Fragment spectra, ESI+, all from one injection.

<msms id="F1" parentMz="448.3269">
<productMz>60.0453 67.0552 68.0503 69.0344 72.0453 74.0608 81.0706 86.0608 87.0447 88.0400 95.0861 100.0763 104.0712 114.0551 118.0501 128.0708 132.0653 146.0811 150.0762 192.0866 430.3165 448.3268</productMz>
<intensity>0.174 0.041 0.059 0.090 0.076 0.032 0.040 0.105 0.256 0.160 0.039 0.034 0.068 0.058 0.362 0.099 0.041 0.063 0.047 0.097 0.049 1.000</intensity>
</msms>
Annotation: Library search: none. No confident formula. Neutral losses: H2O to 430.3165. Low-mass fragments fit 146.0811 C6H12NO3+, 132.0653 C5H10NO3+, 128.0708 C6H10NO2+, 118.0501 C4H8NO3+, 114.0551 C5H8NO2+, 104.0712 C4H10NO2+, 100.0763 C5H10NO+, 95.0861 C7H11+, 88.0400 C3H6NO2+, 87.0447 C4H7O2+, 86.0608 C4H8NO+, 81.0706 C6H9+. Collision energy 27.5.

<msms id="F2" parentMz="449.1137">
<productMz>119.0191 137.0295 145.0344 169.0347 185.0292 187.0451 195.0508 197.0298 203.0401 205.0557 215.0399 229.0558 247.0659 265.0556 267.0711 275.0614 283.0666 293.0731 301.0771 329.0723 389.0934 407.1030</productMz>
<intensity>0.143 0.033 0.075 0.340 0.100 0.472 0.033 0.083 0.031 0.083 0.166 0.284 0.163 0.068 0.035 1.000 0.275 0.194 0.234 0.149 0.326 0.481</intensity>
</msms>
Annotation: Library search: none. Tentative formulas, best first: C22H22N2NaO5S+ (score 0.10, explains 96%). Neutral losses: C2H2O to 407.1030, C2H4O2 to 389.0934. Collision energy 27.5.

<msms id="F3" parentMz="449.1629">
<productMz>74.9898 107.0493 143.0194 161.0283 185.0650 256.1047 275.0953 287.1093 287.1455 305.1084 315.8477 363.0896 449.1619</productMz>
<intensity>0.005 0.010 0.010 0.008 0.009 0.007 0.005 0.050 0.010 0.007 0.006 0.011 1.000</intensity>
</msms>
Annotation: Ion formula probably C17H30NaO12+. Estimated probability 0.75. Collision energy 27.5.
Peak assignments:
m/z 107.0493 C7H7O+
m/z 143.0194 C2H7O7+
m/z 185.0650 C5H13O7+
m/z 287.1093 C11H20NaO7+
m/z 305.1084 C9H21O11+
m/z 363.0896 C12H20NaO11+ (C5H10O lost)
m/z 449.1619 precursor
Structure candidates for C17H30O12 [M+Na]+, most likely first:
CCC(C)C(=O)OC1C(OC2OC(CO)C(O)C(O)C2O)OC(CO)C(O)C1O: 12%
CCCCC(=O)OCC1OC(OC2(CO)OC(CO)C(O)C2O)C(O)C(O)C1O: 6%
CC(C)CC(=O)OCC1OC(OC2(CO)OC(CO)C(O)C2O)C(O)C(O)C1O: 5%
CCC(C)C(=O)OCC1OC(OC2OC(CO)C(O)C(O)C2O)C(O)C(O)C1O: 5%
CCC(C)C(=O)OC1C(O)C(CO)OC(OC2OC(CO)C(O)C(O)C2O)C1O: 4%
something else: 68%

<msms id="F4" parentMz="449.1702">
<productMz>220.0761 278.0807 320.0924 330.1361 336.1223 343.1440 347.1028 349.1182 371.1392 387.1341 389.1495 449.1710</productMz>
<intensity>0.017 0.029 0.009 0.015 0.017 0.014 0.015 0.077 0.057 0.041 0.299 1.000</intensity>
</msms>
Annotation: Ion formula probably C25H25N2O6+. Estimated probability 0.82. Collision energy 27.5.
Peak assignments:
m/z 220.0761 C15H10NO+
m/z 278.0807 C17H12NO3+
m/z 336.1223 C20H18NO4+
m/z 343.1440 C22H19N2O2+
m/z 347.1028 C20H15N2O4+
m/z 349.1182 C20H17N2O4+
m/z 371.1392 C23H19N2O3+ (C2H6O3 lost)
m/z 387.1341 C23H19N2O4+ (C2H6O2 lost)
m/z 389.1495 C23H21N2O4+ (C2H4O2 lost)
m/z 449.1710 precursor

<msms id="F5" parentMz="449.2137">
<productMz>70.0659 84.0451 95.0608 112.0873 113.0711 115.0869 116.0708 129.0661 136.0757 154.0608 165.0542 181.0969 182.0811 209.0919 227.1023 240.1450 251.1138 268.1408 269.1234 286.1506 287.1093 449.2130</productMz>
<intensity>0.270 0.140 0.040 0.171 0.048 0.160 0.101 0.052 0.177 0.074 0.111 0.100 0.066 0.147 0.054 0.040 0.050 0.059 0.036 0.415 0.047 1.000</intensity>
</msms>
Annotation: Ion formula probably C20H29N6O6+. Estimated probability 0.82. Collision energy 27.5.
Peak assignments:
m/z 70.0659 C4H8N+
m/z 84.0451 C4H6NO+
m/z 95.0608 C5H7N2+
m/z 112.0873 C5H10N3+
m/z 113.0711 C5H9N2O+
m/z 115.0869 C5H11N2O+
m/z 116.0708 C5H10NO2+
m/z 129.0661 C5H9N2O2+
m/z 136.0757 C8H10NO+
m/z 154.0608 C6H8N3O2+
m/z 165.0542 C9H9O3+
m/z 181.0969 C9H13N2O2+
m/z 182.0811 C9H12NO3+
m/z 209.0919 C10H13N2O3+
m/z 227.1023 C10H15N2O4+
m/z 251.1138 C11H15N4O3+
m/z 268.1408 C11H18N5O3+
m/z 286.1506 C11H20N5O4+
m/z 287.1093 C9H15N6O5+
m/z 449.2130 precursor

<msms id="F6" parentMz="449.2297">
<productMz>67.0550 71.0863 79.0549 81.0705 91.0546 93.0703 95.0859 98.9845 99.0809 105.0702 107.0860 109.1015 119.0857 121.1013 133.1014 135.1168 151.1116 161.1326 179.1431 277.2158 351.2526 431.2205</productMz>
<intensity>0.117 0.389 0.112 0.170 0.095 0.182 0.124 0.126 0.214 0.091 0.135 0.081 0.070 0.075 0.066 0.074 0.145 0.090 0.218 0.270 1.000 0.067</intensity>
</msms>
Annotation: A weak lead: LPA 18:3;O, C21H37O8P, [M+H]+. Estimated probability 0.77. Collision energy 27.5.
Peak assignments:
m/z 67.0550 C5H7+
m/z 71.0863 C5H11+
m/z 79.0549 C6H7+
m/z 81.0705 C6H9+
m/z 91.0546 C7H7+
m/z 93.0703 C7H9+
m/z 95.0859 C7H11+
m/z 98.9845 H4O4P+
m/z 99.0809 C6H11O+
m/z 105.0702 C8H9+
m/z 107.0860 C8H11+
m/z 109.1015 C8H13+
m/z 119.0857 C9H11+
m/z 121.1013 C9H13+
m/z 133.1014 C10H13+
m/z 135.1168 C10H15+
m/z 151.1116 C10H15O+
m/z 161.1326 C12H17+
m/z 179.1431 C12H19O+
m/z 277.2158 C18H29O2+
m/z 351.2526 C21H35O4+ (H3PO4 lost)
m/z 431.2205 C21H36O7P+ (H2O lost)

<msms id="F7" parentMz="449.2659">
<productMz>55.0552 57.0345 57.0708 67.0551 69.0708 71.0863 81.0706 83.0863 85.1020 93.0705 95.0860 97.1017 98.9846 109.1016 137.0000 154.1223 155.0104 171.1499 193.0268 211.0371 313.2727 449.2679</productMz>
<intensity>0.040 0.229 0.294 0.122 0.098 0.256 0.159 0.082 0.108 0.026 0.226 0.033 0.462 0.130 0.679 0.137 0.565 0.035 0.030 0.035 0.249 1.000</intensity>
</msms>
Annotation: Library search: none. No confident formula. Low-mass fragments fit 171.1499 C9H19N2O+, 109.1016 C8H13+, 95.0860 C7H11+, 81.0706 C6H9+. Collision energy 27.5.

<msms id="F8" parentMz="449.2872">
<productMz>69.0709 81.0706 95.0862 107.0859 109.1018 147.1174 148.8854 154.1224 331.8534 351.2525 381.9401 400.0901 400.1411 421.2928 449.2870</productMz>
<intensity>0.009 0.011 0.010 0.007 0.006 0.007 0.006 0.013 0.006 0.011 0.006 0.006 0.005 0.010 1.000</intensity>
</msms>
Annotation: Ion formula probably C24H42NaO6+. Estimated probability 0.73. Collision energy 27.5.
Peak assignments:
m/z 69.0709 C5H9+
m/z 81.0706 C6H9+
m/z 95.0862 C7H11+
m/z 107.0859 C8H11+
m/z 109.1018 C8H13+
m/z 147.1174 C11H15+
m/z 351.2525 C21H35O4+ (C3H7NaO2 lost)
m/z 421.2928 C23H42NaO5+ (CO lost)
m/z 449.2870 precursor

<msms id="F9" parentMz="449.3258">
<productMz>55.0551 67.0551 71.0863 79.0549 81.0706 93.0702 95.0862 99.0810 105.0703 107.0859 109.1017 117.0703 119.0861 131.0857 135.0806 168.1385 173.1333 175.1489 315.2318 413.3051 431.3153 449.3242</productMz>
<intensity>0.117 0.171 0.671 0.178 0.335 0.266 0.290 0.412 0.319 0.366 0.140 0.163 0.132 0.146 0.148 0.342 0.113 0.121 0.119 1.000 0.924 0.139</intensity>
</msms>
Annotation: Ion formula probably C27H45O5+. Estimated probability 0.86. Collision energy 27.5.
Peak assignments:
m/z 55.0551 C4H7+
m/z 67.0551 C5H7+
m/z 71.0863 C5H11+
m/z 79.0549 C6H7+
m/z 81.0706 C6H9+
m/z 93.0702 C7H9+
m/z 95.0862 C7H11+
m/z 99.0810 C6H11O+
m/z 105.0703 C8H9+
m/z 107.0859 C8H11+
m/z 109.1017 C8H13+
m/z 117.0703 C9H9+
m/z 119.0861 C9H11+
m/z 131.0857 C10H11+
m/z 135.0806 C9H11O+
m/z 173.1333 C13H17+
m/z 175.1489 C13H19+
m/z 315.2318 C21H31O2+
m/z 413.3051 C27H41O3+ (2 H2O lost)
m/z 431.3153 C27H43O4+ (H2O lost)
m/z 449.3242 precursor

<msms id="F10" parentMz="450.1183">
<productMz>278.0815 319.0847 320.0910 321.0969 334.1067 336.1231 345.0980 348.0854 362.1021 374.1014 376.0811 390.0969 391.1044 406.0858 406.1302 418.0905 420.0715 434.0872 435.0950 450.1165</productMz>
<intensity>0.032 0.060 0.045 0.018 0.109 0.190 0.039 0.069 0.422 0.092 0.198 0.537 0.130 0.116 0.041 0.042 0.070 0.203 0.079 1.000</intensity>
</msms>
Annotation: Ion C24H20NO8+, likely [M+H]+ of C24H19NO8; structure open. Estimated probability 0.72. Collision energy 27.5.
Peak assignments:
m/z 278.0815 C17H12NO3+
m/z 319.0847 C19H13NO4+•
m/z 320.0910 C19H14NO4+
m/z 334.1067 C20H16NO4+
m/z 336.1231 C20H18NO4+
m/z 345.0980 C18H17O7+
m/z 348.0854 C17H16O8+•
m/z 362.1021 C21H16NO5+ (C3H4O3 lost)
m/z 374.1014 C22H16NO5+ (C2H4O3 lost)
m/z 376.0811 C21H14NO6+ (C3H6O2 lost)
m/z 390.0969 C22H16NO6+ (C2H4O2 lost)
m/z 391.1044 C22H17NO6+•
m/z 406.1302 C23H20NO6+ (CO2 lost)
m/z 420.0715 C22H14NO8+ (C2H6 lost)
m/z 434.0872 C23H16NO8+ (CH4 lost)
m/z 435.0950 C23H17NO8+•
m/z 450.1165 precursor

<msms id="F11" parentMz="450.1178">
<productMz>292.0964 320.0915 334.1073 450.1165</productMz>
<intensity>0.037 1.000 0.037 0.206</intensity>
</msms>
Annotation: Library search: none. Tentative formulas, best first: C24H20NO8+ (score 0.74, explains 100%). Collision energy 27.5.

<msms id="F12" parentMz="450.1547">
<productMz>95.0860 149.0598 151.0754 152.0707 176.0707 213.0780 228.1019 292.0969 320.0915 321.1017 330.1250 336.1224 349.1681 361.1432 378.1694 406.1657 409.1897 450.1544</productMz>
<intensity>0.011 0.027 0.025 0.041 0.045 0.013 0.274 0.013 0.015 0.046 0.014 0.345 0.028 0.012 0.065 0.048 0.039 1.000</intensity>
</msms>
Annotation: Ion formula probably C25H24NO7+. Estimated probability 0.62. Collision energy 27.5.
Peak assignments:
m/z 149.0598 C9H9O2+
m/z 151.0754 C9H11O2+
m/z 152.0707 C8H10NO2+
m/z 176.0707 C10H10NO2+
m/z 228.1019 C14H14NO2+
m/z 320.0915 C19H14NO4+
m/z 336.1224 C20H18NO4+
m/z 378.1694 C23H24NO4+ (C2O3 lost)
m/z 406.1657 C24H24NO5+ (CO2 lost)
m/z 450.1544 precursor

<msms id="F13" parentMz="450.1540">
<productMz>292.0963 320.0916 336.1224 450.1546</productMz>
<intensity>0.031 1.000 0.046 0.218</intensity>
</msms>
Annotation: Ion formula probably C25H24NO7+. Estimated probability 0.88. Collision energy 27.5.
Peak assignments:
m/z 320.0916 C19H14NO4+
m/z 336.1224 C20H18NO4+
m/z 450.1546 precursor

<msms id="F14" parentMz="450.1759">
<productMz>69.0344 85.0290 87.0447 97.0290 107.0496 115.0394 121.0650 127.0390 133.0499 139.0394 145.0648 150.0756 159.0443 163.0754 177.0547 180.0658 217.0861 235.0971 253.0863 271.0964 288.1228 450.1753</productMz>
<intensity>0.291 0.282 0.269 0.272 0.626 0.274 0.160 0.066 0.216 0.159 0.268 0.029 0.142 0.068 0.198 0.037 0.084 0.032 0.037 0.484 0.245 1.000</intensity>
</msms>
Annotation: Ion formula probably C22H28NO9+. Estimated probability 0.50. Collision energy 27.5.
Peak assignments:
m/z 69.0344 C4H5O+
m/z 85.0290 C4H5O2+
m/z 87.0447 C4H7O2+
m/z 97.0290 C5H5O2+
m/z 107.0496 C7H7O+
m/z 115.0394 C5H7O3+
m/z 121.0650 C8H9O+
m/z 127.0390 C6H7O3+
m/z 133.0499 C5H9O4+
m/z 139.0394 C7H7O3+
m/z 145.0648 C10H9O+
m/z 150.0756 C5H12NO4+
m/z 159.0443 C10H7O2+
m/z 163.0754 C10H11O2+
m/z 177.0547 C10H9O3+
m/z 180.0658 C9H10NO3+
m/z 217.0861 C13H13O3+
m/z 235.0971 C13H15O4+
m/z 253.0863 C16H13O3+
m/z 271.0964 C16H15O4+
m/z 288.1228 C16H18NO4+
m/z 450.1753 precursor

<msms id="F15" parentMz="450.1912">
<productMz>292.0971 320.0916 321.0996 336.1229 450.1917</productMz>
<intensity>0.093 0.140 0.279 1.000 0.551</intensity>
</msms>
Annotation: Ion C26H28NO6+, likely [M]+ of C26H28NO6; structure open. Estimated probability 0.87. Collision energy 27.5.
Peak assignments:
m/z 292.0971 C18H14NO3+
m/z 320.0916 C19H14NO4+
m/z 321.0996 C19H15NO4+•
m/z 336.1229 C20H18NO4+
m/z 450.1917 precursor

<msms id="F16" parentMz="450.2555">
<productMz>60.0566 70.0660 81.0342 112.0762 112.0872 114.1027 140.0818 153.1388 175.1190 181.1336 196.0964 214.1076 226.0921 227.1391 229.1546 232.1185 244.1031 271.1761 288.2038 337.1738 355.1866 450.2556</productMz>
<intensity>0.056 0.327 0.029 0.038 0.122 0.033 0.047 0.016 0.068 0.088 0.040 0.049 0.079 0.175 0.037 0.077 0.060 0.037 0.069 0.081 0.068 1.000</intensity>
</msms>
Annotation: Ion C18H36N5O8+, likely [M+H]+ of C18H35N5O8; structure open. Estimated probability 0.87. Collision energy 27.5.
Peak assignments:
m/z 70.0660 C4H8N+
m/z 81.0342 C5H5O+
m/z 112.0762 C6H10NO+
m/z 112.0872 C5H10N3+
m/z 114.1027 C5H12N3+
m/z 140.0818 C6H10N3O+
m/z 153.1388 C9H17N2+
m/z 175.1190 C6H15N4O2+
m/z 181.1336 C10H17N2O+
m/z 196.0964 C10H14NO3+
m/z 214.1076 C10H16NO4+
m/z 226.0921 C7H16NO7+
m/z 227.1391 C11H19N2O3+
m/z 229.1546 C11H21N2O3+
m/z 244.1031 C7H18NO8+
m/z 271.1761 C12H23N4O3+
m/z 288.2038 C12H26N5O3+
m/z 355.1866 C17H27N2O6+ (CH9N3O2 lost)
m/z 450.2556 precursor

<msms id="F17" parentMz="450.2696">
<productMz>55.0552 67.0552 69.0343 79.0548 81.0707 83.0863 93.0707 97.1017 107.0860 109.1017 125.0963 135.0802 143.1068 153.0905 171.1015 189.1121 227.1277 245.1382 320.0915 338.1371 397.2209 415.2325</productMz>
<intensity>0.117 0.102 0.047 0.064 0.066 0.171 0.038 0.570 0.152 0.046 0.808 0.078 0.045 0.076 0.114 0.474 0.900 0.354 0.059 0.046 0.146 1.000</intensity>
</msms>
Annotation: Ion formula probably C21H40NO9+. Collision energy 27.5.
Peak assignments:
m/z 55.0552 C4H7+
m/z 67.0552 C5H7+
m/z 69.0343 C4H5O+
m/z 79.0548 C6H7+
m/z 81.0707 C6H9+
m/z 83.0863 C6H11+
m/z 97.1017 C7H13+
m/z 107.0860 C8H11+
m/z 109.1017 C8H13+
m/z 125.0963 C8H13O+
m/z 135.0802 C9H11O+
m/z 143.1068 C8H15O2+
m/z 153.0905 C9H13O2+
m/z 171.1015 C9H15O3+
m/z 189.1121 C9H17O4+
m/z 227.1277 C12H19O4+
m/z 245.1382 C12H21O5+
m/z 397.2209 C21H33O7+ (2 H2O + NH3 lost)
m/z 415.2325 C21H35O8+ (H2O + NH3 lost)

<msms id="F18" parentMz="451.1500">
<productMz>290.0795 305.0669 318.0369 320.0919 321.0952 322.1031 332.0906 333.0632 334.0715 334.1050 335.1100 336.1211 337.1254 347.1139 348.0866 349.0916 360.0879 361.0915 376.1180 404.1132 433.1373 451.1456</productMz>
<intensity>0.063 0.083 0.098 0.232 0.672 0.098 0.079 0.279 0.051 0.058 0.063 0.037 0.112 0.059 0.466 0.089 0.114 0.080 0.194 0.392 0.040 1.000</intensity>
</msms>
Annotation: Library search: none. No confident formula. Neutral losses: C2H5NO2 to 376.1180, C3H9NO2 to 360.0879. Collision energy 27.5.

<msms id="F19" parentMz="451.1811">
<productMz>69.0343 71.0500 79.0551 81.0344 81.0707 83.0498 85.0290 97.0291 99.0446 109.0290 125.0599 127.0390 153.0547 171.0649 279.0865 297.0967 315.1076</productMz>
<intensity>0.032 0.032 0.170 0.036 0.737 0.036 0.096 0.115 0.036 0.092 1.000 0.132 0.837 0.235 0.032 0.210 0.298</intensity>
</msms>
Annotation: Ion formula probably C19H31O12+. Estimated probability 0.81. Collision energy 27.5.
Peak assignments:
m/z 79.0551 C6H7+
m/z 81.0707 C6H9+
m/z 85.0290 C4H5O2+
m/z 97.0291 C5H5O2+
m/z 109.0290 C6H5O2+
m/z 125.0599 C7H9O2+
m/z 127.0390 C6H7O3+
m/z 153.0547 C8H9O3+
m/z 171.0649 C8H11O4+
m/z 315.1076 C14H19O8+
Structure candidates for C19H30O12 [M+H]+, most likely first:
COC1OC(CO)C(OC2OC(C)C(OC(C)=O)C(OC(C)=O)C2OC(C)=O)C1OC: 17%
COC1OC(C)C(O)C(OC2OC(C)C(OC(C)=O)C(OC(C)=O)C2OC(C)=O)C1O: 16%
COC1C(C)OC(O)C(O)C1OC1OC(C)C(OC(C)=O)C(OC(C)=O)C1OC(C)=O: 6%
something else: 61%

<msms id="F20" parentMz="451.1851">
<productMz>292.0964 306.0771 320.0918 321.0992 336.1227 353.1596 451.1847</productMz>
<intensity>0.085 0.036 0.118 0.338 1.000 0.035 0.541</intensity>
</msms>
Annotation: Ion formula probably C25H27N2O6+. Estimated probability 0.86. Collision energy 27.5.
Peak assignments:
m/z 292.0964 C18H14NO3+
m/z 320.0918 C19H14NO4+
m/z 321.0992 C19H15NO4+•
m/z 336.1227 C20H18NO4+
m/z 451.1847 precursor

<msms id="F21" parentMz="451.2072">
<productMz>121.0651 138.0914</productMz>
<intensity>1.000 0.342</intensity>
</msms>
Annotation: Ion formula probably C22H31N2O8+. Estimated probability 0.52. Collision energy 27.5.
Peak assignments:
m/z 121.0651 C8H9O+
m/z 138.0914 C8H12NO+

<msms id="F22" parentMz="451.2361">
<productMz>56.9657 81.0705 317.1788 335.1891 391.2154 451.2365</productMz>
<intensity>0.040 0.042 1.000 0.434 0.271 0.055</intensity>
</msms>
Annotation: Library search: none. Tentative formulas, best first: C23H36N2O5P+ (score 0.38, explains 86%). Neutral losses: C2H4O2 to 391.2154. Collision energy 27.5.

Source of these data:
Species named by the depositors: Coptis chinensis
Mass spectrometer: Q Exactive
Data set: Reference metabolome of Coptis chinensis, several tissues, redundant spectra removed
